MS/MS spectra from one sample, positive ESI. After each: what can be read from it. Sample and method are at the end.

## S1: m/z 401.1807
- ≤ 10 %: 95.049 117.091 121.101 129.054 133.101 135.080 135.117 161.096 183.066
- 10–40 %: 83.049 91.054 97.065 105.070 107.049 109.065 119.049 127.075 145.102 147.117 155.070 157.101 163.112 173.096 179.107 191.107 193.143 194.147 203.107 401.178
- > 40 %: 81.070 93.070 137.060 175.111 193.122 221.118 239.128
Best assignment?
Mass differences fit C6H10O5 to 239.128, C6H12O6 to 221.118. Main product ions: 239.128 C13H19O4+, 221.118 C13H17O3+, 193.122 C12H17O2+, 175.111 C12H15O+, 137.060 C8H9O2+, 93.070 C7H9+. Likely formula C19H28O9 ([M+H]+, ion C19H29O9+). (p = 0.78). Retention 1.7 min.

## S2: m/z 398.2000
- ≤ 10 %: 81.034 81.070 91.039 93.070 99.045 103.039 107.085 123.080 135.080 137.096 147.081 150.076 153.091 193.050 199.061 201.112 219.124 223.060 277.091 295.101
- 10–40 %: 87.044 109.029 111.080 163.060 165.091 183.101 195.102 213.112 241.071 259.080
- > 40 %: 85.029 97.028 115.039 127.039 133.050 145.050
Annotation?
Fragment formulas: 145.050 C6H9O4+, 97.028 C5H5O2+, 85.029 C4H5O2+. Tentatively C=C(C)CCOC1OC(COC2OCC(O)C(O)C2O)C(O)C(O)C1O or a related isomer (C16H28O10, [M+NH4]+). (p = 0.52). Retention 1.7 min.
Structure candidates for C16H28O10 [M+NH4]+, most likely first: 8% C=C(C)CCOC1OC(COC2OCC(O)C(O)C2O)C(O)C(O)C1O | 5% C=C(C)CCOC1OC(COC2OC(CO)C(O)C2O)C(O)C(O)C1O | 5% CCC=CCOC1OC(COC2OCC(O)C(O)C2O)C(O)C(O)C1O | 82% not listed

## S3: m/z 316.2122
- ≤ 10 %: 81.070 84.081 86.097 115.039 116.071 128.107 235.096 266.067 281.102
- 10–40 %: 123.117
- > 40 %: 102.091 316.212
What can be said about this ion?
Assigned ions: 123.117 C9H15+, 102.091 C5H12NO+, 81.070 C6H9+. Likely formula C16H29NO5 ([M+H]+, ion C16H30NO5+). (p = 0.90). Retention 1.8 min.
Structure candidates for C16H29NO5 [M+H]+, most likely first: 11% COC(=O)CCC(=O)OCCN1C(C)(C)CC(O)CC1(C)C | 3% CC1(C)CC(OC(=O)CCCC(=O)O)CC(C)(C)N1CCO (in silico) | 3% COC(=O)CCC(=O)OC1CC(C)(C)N(CCO)C(C)(C)C1 (in silico) | 83% not listed

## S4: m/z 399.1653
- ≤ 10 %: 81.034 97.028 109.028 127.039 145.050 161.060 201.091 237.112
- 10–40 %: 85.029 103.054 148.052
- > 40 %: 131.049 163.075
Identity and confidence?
Assigned ions: 163.075 C10H11O2+, 161.060 C10H9O2+, 131.049 C9H7O+, 127.039 C6H7O3+, 103.054 C8H7+, 85.029 C4H5O2+. Tentatively COc1cc(C=CCO)ccc1OC(CO)COC1OC(CO)C(O)C(O)C1O or a related isomer (C19H28O10, [M+H-H2O]+). (p = 0.51). Retention 1.8 min.
Structure candidates for C19H28O10 [M+H-H2O]+, most likely first: 14% COc1cc(C=CCO)ccc1OC(CO)COC1OC(CO)C(O)C(O)C1O | 4% COc1cc(C=CCOC(CO)COC2OC(CO)C(O)C(O)C2O)ccc1O | 82% not listed

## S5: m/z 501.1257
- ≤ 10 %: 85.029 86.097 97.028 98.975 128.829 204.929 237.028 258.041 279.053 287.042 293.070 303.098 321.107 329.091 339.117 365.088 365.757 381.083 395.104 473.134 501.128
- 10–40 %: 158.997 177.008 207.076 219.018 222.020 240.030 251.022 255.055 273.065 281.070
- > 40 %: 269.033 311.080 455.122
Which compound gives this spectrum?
Ranked ion formulas (unconfirmed): C23H25N4O5S2+ (score 0.15, explains 98%). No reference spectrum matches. Retention 1.8 min.

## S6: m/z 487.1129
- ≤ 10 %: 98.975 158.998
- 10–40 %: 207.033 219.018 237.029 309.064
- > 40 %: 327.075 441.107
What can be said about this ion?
Reads as metal adduct ion. (p = 0.55). Retention 1.9 min.

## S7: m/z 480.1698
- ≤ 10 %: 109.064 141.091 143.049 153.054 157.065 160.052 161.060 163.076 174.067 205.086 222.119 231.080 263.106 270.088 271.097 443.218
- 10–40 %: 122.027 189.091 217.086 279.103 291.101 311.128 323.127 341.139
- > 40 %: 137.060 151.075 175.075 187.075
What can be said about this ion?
Main product ions: 187.075 C12H11O2+, 175.075 C11H11O2+, 151.075 C9H11O2+, 137.060 C8H9O2+. Likely formula C23H29NO8S ([M+H]+, ion C23H30NO8S+). (p = 0.90). Retention 1.9 min.
Structure candidates for C23H29NO8S [M+H]+, most likely first: 16% COc1cc(C2OCC(C(SCC(N)C(=O)O)c3ccc(O)c(OC)c3)C2CO)ccc1O (in silico) | 84% not listed

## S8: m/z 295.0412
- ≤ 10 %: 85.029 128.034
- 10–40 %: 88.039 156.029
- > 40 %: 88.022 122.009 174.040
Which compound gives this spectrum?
Ion formula probably C9H15N2O5S2+. Another ion of the same compound would help confirm this. (p = 0.65). Retention 1.9 min.

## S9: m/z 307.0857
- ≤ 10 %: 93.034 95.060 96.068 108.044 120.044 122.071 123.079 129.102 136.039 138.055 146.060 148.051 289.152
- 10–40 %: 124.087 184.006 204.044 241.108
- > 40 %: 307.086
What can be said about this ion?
Likely Cc1cc(C)nc(NS(=O)(=O)c2ccc(NC=O)cc2)n1 (C13H14N4O3S, [M+H]+). (p = 0.73). Retention 2.0 min.
Structure candidates for C13H14N4O3S [M+H]+, most likely first: 73% Cc1cc(C)nc(NS(=O)(=O)c2ccc(NC=O)cc2)n1 | 27% not listed

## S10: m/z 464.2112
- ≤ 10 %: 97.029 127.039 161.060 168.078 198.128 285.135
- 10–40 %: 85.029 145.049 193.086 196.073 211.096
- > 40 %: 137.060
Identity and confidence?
Fragments with one fitting formula: 97.029 C5H5O2+, 85.029 C4H5O2+. Ranked ion formulas (unconfirmed): C20H34NO11+ (score 0.29, explains 96%). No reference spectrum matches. Retention 2.0 min.

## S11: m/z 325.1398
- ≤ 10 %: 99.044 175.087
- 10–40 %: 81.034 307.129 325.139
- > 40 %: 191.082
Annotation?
Mass differences fit H2O to 307.129. Likely Quinoxalinedione + 2Methyl +, Cc1cc2[nH]c(=O)c(=O)n(CC(O)C(O)C(O)CO)c2cc1C (C15H20N2O6, [M+H]+). Likely class: Diazanaphthalenes. (p = 0.84). Retention 2.0 min.
Structure candidates for C15H20N2O6 [M+H]+, most likely first: 84% Quinoxalinedione + 2Methyl +, Cc1cc2[nH]c(=O)c(=O)n(CC(O)C(O)C(O)CO)c2cc1C | 16% not listed

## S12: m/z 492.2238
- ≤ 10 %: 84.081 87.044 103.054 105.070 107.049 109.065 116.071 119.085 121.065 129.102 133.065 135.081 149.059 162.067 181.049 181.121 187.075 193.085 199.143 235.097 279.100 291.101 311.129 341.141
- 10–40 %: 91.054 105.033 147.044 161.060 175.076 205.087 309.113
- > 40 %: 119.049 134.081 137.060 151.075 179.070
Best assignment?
Ranked ion formulas (unconfirmed): C25H34NO9+ (score 0.74, explains 92%). The first would be C25H30O9 as [M+NH4]+. Under C25H34NO9+: assigned ions: 179.070 C10H11O3+, 151.075 C9H11O2+, 137.060 C8H9O2+, 119.049 C8H7O+. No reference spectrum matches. Retention 2.1 min.

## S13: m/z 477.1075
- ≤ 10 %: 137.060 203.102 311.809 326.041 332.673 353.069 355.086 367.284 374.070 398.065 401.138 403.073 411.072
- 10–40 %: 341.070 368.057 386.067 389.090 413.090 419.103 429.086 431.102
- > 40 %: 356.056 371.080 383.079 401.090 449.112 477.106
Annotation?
Mass differences fit CO to 449.112, CH2O2 to 431.102, CH2O2 + H2O to 413.090. Ranked ion formulas (unconfirmed): C28H17N2O6+ (score 0.23, explains 98%). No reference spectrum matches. Retention 2.1 min.

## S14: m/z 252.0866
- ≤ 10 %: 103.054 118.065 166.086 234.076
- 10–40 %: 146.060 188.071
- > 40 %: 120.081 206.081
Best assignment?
Mass differences fit CH2O2 to 206.081, CH2O2 + H2O to 188.071. Likely n-carboxyacetyl-d-phenylalanine, O=C(O)CC(=O)NC(Cc1ccccc1)C(=O)O (C12H13NO5, [M+H]+). Likely class: Carboxylic acids and derivatives. (p = 0.75). Retention 2.2 min.
Structure candidates for C12H13NO5 [M+H]+, most likely first: 75% n-carboxyacetyl-d-phenylalanine, O=C(O)CC(=O)NC(Cc1ccccc1)C(=O)O | 25% not listed

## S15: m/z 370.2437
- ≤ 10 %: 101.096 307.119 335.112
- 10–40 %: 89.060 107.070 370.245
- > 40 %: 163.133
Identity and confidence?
Fragments with one fitting formula: 163.133 C8H19O3+, 107.070 C4H11O3+, 101.096 C6H13O+, 89.060 C4H9O2+. Ranked ion formulas (unconfirmed): C16H36NO8+ (score 0.81, explains 81%). The first would be C16H32O8 as [M+NH4]+. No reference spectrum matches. Retention 2.2 min.

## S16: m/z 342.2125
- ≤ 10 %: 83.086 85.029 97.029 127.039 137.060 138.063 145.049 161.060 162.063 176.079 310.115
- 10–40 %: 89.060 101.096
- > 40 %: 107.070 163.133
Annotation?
Main product ions: 163.133 C8H19O3+, 137.060 C8H9O2+, 107.070 C4H11O3+, 101.096 C6H13O+, 89.060 C4H9O2+, 85.029 C4H5O2+. Likely CCCCOCCOCCOC1OC(CO)C(O)C(O)C1O or a close isomer (C14H28O8, [M+NH4]+). Likely class: Organooxygen compounds. (p = 0.74). Retention 2.2 min.
Structure candidates for C14H28O8 [M+NH4]+, most likely first: 74% CCCCOCCOCCOC1OC(CO)C(O)C(O)C1O | 26% not listed

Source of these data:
Organism: Cucumis melo
Instrument: q-exactive
Sample: treatment: untreated seeds (control); material: stem; time: 45 days plant
Study: Bacterized plants 2 - control and 3610
MassIVE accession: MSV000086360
